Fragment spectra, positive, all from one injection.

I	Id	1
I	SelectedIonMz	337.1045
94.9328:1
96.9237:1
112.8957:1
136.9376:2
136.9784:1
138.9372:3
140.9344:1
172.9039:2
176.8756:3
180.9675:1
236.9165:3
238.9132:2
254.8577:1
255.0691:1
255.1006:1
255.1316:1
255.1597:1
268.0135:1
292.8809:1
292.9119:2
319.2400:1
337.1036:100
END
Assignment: Ion formula probably C18H18NaO5+. Another ion of the same compound would help confirm this. Observed at 0.4 min.

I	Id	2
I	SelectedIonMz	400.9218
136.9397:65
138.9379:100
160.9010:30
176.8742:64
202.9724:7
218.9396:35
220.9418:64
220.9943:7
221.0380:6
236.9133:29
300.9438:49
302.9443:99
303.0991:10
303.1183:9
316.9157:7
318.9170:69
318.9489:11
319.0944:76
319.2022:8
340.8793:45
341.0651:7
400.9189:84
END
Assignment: Likely inorganic or metal-containing ion. Observed at 0.4 min.

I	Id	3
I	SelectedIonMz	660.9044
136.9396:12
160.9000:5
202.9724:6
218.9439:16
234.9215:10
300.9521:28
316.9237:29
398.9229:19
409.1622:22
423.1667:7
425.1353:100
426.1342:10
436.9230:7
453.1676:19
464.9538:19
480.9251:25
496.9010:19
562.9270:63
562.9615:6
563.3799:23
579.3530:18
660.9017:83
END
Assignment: Likely inorganic or metal-containing ion. Observed at 0.5 min.

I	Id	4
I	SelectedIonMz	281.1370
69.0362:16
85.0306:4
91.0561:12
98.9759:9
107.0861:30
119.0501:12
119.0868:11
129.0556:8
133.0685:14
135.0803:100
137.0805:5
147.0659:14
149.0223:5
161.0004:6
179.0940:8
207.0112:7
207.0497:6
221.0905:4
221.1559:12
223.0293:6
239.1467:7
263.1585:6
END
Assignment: Candidate ion formulas, none certain: C15H21O5+, score 0.22. Neutral losses: C6H10O4 to 135.0803. By mass alone: 129.0556 C6H9O3+, 107.0861 C8H11+. Observed at 0.5 min.

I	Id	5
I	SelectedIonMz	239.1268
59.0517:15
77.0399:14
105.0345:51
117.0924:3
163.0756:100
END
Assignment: Candidate ion formulas, none certain: C13H19O4+, score 0.24. Observed at 0.5 min.

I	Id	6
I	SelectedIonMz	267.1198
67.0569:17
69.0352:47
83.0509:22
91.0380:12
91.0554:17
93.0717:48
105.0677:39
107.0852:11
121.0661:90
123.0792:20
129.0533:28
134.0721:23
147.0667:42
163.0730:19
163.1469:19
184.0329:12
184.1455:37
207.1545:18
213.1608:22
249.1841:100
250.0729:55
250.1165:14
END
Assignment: Ion formula probably C12H20NaO5+. The call may need more than this one scan. Observed at 0.5 min.

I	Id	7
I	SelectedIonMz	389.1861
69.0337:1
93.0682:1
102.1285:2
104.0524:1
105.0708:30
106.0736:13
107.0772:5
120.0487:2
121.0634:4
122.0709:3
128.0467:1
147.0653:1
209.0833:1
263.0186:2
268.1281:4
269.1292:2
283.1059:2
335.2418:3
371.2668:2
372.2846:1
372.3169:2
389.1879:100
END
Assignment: By mass alone: 122.0709 C6H8N3+, 105.0708 C8H9+, 102.1285 C6H16N+. Observed at 0.5 min.

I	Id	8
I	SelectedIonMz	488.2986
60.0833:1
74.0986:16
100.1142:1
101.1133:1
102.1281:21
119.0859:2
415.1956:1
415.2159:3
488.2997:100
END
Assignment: By mass alone: 119.0859 C9H11+, 102.1281 C6H16N+. Observed at 0.5 min.

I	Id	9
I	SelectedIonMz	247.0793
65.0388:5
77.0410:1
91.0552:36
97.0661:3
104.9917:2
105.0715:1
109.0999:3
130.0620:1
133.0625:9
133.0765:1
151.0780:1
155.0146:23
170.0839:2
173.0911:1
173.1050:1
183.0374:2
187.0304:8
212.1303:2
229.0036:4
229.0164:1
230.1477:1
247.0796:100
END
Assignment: By mass alone: 91.0552 C7H7+, 65.0388 C5H5+. Possible markers: 91.0552 (benzyl or tropylium). Observed at 0.6 min.

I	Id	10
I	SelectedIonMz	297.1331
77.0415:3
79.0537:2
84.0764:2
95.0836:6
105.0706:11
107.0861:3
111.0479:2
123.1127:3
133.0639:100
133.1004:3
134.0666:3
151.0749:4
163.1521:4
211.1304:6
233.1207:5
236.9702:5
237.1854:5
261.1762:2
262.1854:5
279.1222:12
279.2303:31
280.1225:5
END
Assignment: Neutral losses: H2O to 279.1222. By mass alone: 105.0706 C8H9+. Observed at 0.6 min.

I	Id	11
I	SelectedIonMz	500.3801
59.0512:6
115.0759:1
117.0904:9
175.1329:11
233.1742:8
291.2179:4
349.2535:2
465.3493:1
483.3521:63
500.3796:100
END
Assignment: [M+NH4]+ of C24H50O9; a weak lead is PPG (8), CC(O)COC(C)COC(C)COC(C)COC(C)COC(C)COC(C)COC(C)CO or something close to it. Class: Organooxygen compounds. Observed at 0.6 min.
Annotated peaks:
m/z 500.3796 C24H54NO9+ precursor
m/z 483.3521 C24H51O9+ loss of NH3
m/z 233.1742 C12H25O4+
m/z 175.1329 C9H19O3+
m/z 117.0904 C6H13O2+
Chance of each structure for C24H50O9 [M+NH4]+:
PPG (8), CC(O)COC(C)COC(C)COC(C)COC(C)COC(C)COC(C)COC(C)CO: 20%
CC(O)COC(C)COC(C)COC(C)COCC(C)OCC(C)OCC(C)OCC(C)O: 7%
OCCCOCCCOCCCOCCCOCCCOCCCOCCCOCCCO: 6%
none of these: 67%

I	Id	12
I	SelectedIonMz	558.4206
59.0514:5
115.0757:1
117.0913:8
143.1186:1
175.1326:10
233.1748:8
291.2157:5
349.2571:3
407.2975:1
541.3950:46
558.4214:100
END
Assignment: [M+NH4]+ of C27H56O10; best candidate, uncertain: PPG (9), CC(O)COC(C)COC(C)COC(C)COC(C)COC(C)COC(C)COC(C)COC(C)CO. Observed at 0.6 min.
Annotated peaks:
m/z 558.4214 C27H60NO10+ precursor
m/z 541.3950 C27H57O10+ loss of NH3
m/z 291.2157 C15H31O5+
m/z 233.1748 C12H25O4+
m/z 175.1326 C9H19O3+
m/z 117.0913 C6H13O2+
Chance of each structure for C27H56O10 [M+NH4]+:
PPG (9), CC(O)COC(C)COC(C)COC(C)COC(C)COC(C)COC(C)COC(C)COC(C)CO: 67%
none of these: 33%

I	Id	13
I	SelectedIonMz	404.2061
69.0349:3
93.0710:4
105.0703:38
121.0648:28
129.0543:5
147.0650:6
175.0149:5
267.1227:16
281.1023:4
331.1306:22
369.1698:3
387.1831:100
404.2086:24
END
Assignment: Ion formula probably C22H30NO6+. Observed at 0.6 min.
Annotated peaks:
m/z 404.2086 C22H30NO6+ precursor
m/z 387.1831 C22H27O6+ loss of NH3
m/z 267.1227 C14H19O5+ loss of C8H11NO
m/z 147.0650 C6H11O4+
m/z 129.0543 C6H9O3+
m/z 121.0648 C8H9O+
m/z 105.0703 C8H9+
Chance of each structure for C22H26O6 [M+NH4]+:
Cc1ccc(C2OC3COC(c4ccc(C)cc4)OC3C(C(O)CO)O2)cc1: 46%
none of these: 54%

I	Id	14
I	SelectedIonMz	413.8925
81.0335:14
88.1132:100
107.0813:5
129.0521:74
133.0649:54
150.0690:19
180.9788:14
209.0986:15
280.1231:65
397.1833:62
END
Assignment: By mass alone: 107.0813 C3H11N2O2+, 88.1132 C5H14N+. Observed at 0.6 min.

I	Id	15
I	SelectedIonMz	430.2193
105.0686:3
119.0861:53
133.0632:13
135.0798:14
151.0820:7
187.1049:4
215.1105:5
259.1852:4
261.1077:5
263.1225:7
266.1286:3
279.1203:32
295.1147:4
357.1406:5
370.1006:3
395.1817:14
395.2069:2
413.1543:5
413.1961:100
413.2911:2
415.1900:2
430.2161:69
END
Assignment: Neutral losses: H2O + NH3 to 395.1817. By mass alone: 119.0861 C9H11+. Observed at 0.6 min.

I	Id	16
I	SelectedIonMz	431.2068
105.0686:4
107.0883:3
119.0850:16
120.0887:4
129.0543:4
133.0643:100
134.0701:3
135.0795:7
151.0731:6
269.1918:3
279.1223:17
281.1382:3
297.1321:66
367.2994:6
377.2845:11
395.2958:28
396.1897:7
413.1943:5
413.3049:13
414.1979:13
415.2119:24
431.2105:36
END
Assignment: C24H31O7+; most likely C24H30O7 as [M+H]+. No structure assigned. This scan alone may not settle the call. Observed at 0.6 min.
Annotated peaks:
m/z 431.2105 C24H31O7+ precursor
m/z 413.1943 C24H29O6+ loss of H2O
m/z 297.1321 C15H21O6+ loss of C9H10O
m/z 279.1223 C15H19O5+ loss of C9H12O2
m/z 135.0795 C9H11O+
m/z 133.0643 C9H9O+
m/z 129.0543 C6H9O3+
m/z 119.0850 C9H11+

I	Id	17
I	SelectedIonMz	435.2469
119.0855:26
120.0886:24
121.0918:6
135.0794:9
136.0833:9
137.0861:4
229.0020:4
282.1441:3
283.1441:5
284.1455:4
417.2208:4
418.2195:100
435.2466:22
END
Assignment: Candidate ion formulas, none certain: C21H36N2NaO6+, score 0.27. Neutral losses: NH3 to 418.2195. By mass alone: 119.0855 C9H11+. Observed at 0.6 min.

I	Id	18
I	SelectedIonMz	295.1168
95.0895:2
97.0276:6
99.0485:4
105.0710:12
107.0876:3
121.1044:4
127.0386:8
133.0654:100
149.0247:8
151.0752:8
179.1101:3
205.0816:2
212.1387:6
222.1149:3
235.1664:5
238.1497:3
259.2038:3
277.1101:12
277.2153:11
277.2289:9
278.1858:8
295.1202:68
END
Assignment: Neutral losses: C6H10O5 to 133.0654. By mass alone: 105.0710 C8H9+. Observed at 0.6 min.

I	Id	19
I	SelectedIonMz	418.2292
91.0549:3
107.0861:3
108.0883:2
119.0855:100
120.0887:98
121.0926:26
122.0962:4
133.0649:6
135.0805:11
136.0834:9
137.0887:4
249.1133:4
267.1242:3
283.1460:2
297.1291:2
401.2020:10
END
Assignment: By mass alone: 119.0855 C9H11+. Observed at 0.7 min.

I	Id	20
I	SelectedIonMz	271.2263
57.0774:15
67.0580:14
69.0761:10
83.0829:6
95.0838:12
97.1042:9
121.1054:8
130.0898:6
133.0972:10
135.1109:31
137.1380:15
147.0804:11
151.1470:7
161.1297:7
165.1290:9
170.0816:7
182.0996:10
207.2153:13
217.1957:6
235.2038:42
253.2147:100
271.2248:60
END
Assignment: C16H31O3+; most likely C16H30O3 as [M+H]+. No structure assigned. Observed at 0.7 min.

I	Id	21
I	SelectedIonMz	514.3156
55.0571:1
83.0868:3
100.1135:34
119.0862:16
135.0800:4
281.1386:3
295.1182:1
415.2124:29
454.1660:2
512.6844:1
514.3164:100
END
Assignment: By mass alone: 119.0862 C9H11+, 83.0868 C6H11+. Observed at 0.7 min.

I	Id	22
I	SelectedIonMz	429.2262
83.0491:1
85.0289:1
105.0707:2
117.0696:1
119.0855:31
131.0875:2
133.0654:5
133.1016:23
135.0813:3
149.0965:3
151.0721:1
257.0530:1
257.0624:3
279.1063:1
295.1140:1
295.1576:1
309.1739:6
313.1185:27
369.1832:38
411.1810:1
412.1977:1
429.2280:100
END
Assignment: By mass alone: 135.0813 C9H11O+, 133.1016 C10H13+, 119.0855 C9H11+. Observed at 0.7 min.

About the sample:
Species: Rattus norvegicus
Treatment: untrained control
Method: RP LC-QTOF
Material: plasma
Sex: Male
Strain: high capacity runner (HCR)
Time: 14 week of age
Data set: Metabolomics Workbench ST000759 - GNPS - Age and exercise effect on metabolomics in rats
